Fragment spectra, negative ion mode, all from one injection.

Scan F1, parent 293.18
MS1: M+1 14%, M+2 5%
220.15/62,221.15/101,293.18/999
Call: Composition C14H29O4S-; not identified further. A better scan would help confirm this. Observed at 432 s.
Ranked candidates for C14H30O4S [M-H]-: sodium-tetradecyl-sulfate, CCCCC(CC)CCC(CC(C)C)OS(=O)(=O)O, p=31%; Myristyl sulfate, CCCCCCCCCCCCCCOS(=O)(=O)O, p=5%; other, p=64%

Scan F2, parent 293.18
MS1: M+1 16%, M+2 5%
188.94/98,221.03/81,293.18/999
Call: Composition C14H29O4S-; not identified further. A better scan would help confirm this. Observed at 433 s.

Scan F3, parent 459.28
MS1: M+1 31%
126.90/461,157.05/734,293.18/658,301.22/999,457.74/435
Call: Tentative composition C27H39O6-. A better scan would help confirm this. Observed at 435 s.

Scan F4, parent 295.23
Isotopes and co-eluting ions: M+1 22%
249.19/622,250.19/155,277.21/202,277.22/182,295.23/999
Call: A weak lead: FA 18:2;O, C18H32O3, [M-H]-. A better scan would help confirm this. Observed at 438 s.

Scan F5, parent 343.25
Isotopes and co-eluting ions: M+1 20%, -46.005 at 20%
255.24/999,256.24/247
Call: Composition C19H35O5-; not identified further. Another ion of the same compound would help confirm this. Observed at 449 s.

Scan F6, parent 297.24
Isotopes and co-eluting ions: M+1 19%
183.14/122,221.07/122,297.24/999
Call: Composition C18H33O3-; not identified further. A better scan would help confirm this. Observed at 456 s.

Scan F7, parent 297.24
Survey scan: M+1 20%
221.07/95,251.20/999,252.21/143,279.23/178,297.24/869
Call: Composition C18H33O3-; not identified further. A better scan would help confirm this. Observed at 462 s.

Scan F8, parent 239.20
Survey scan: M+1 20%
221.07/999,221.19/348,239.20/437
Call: Composition C15H27O2-; not identified further. A better scan would help confirm this. Observed at 469 s.

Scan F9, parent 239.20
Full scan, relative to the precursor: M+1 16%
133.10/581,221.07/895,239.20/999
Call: Composition C15H27O2-; not identified further. A better scan would help confirm this. Observed at 473 s.

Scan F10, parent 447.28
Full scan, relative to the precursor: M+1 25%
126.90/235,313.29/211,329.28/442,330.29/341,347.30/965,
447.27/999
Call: Tentative composition C26H39O6-. A better scan would help confirm this. Observed at 477 s.

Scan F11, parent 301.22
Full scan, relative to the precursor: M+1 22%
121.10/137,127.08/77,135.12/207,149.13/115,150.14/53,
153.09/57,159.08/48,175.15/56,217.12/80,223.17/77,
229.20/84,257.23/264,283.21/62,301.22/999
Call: Composition C20H29O2-; not identified further. A better scan would help confirm this. Observed at 478 s.

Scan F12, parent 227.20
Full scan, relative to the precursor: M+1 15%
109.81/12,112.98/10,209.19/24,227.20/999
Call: Composition C14H27O2-; not identified further. A better scan would help confirm this. Observed at 478 s.

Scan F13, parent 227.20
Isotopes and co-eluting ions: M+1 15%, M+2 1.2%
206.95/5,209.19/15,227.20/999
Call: Composition C14H27O2-; not identified further. A better scan would help confirm this. Observed at 480 s.

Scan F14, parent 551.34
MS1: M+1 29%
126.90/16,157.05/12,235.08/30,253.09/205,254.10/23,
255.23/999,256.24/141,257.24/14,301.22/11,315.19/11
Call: A weak lead: MGMG 16:0, C25H48O9, [M+CH3COO]-. Another ion of the same compound would help confirm this. Observed at 480 s.

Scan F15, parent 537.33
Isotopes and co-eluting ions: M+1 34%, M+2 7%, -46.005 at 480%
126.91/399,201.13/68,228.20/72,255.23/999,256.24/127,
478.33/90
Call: Tentative composition C26H49O11-. Another ion of the same compound would help confirm this. Observed at 481 s.

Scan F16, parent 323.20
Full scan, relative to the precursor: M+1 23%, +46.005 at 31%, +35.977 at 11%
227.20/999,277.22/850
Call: Tentative composition C20H28NaO2-. Another ion of the same compound would help confirm this. Observed at 481 s.

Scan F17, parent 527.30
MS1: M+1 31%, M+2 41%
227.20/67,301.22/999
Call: Tentative composition C25H48ClO9-. Another ion of the same compound would help confirm this. Observed at 481 s.

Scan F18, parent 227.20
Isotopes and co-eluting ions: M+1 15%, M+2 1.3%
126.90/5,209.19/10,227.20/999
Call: Composition C14H27O2-; not identified further. A better scan would help confirm this. Observed at 482 s.

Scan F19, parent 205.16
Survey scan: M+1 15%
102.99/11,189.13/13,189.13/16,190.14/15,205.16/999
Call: Composition C14H21O-; not identified further. A better scan would help confirm this. Observed at 496 s.

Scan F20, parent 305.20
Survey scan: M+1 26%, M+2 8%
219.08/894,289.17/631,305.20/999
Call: Tentative composition C15H29O6-. A better scan would help confirm this. Observed at 496 s.

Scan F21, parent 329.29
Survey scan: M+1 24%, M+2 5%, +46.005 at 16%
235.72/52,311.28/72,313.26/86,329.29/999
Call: Tentative composition C20H39O3-. What was isolated is the M+2 isotope of that ion. Observed at 497 s.

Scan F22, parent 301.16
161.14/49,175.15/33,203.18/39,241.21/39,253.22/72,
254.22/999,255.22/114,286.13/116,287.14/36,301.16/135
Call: Tentative composition C22H21O-. A better scan would help confirm this. The spectrum may be mixed. Observed at 498 s.

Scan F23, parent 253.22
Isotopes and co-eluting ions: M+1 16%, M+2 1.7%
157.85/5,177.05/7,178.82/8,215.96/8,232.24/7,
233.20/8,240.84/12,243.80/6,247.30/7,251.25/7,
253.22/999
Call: Composition C16H29O2-; not identified further. A better scan would help confirm this. Observed at 498 s.

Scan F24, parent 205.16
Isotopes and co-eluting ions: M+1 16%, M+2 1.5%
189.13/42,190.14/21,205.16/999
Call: Likely formula C14H22O ([M-H]-, ion C14H21O-). A better scan would help confirm this. Observed at 499 s.
Ranked candidates for C14H22O [M-H]-: 2,6-Di-tert-butylphenol, CC(C)(C)c1cccc(C(C)(C)C)c1O, p=29%; 2,5-Di-tert-butylphenol, CC(C)(C)c1ccc(C(C)(C)C)c(O)c1, p=10%; 2,4-di-tert-Butylphenol, CC(C)(C)c1ccc(O)c(C(C)(C)C)c1, p=8%; other, p=53%

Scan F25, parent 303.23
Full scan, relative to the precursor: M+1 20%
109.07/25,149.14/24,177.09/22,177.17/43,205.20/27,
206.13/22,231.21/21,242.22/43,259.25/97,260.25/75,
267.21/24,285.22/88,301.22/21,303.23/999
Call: Composition C20H31O2-; not identified further. A better scan would help confirm this. Observed at 507 s.

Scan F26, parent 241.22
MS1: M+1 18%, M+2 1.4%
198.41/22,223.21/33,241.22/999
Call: Composition C15H29O2-; not identified further. A better scan would help confirm this. Observed at 508 s.

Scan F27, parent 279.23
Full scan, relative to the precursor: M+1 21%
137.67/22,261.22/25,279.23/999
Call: Likely formula C18H32O2 ([M-H]-, ion C18H31O2-). A better scan would help confirm this. Observed at 511 s.

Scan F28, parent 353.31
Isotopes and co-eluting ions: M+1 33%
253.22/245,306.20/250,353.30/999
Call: Composition C22H41O3-; not identified further. A better scan would help confirm this. Observed at 512 s.

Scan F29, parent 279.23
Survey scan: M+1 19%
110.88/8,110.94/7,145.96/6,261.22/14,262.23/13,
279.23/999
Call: Composition C18H31O2-; not identified further. A better scan would help confirm this. Observed at 513 s.

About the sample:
Source: Asparagopsis taxiformis
MS platform: Bruker timsTOF
Sampling year: 2023
Material: gametophyte thalli
Time: Winter
Sample: chromatography: Reversed phase; Phenomenex Kinetex C18 (50 x 2.1mm,1.7um); month: 2; temp: 17
Dataset: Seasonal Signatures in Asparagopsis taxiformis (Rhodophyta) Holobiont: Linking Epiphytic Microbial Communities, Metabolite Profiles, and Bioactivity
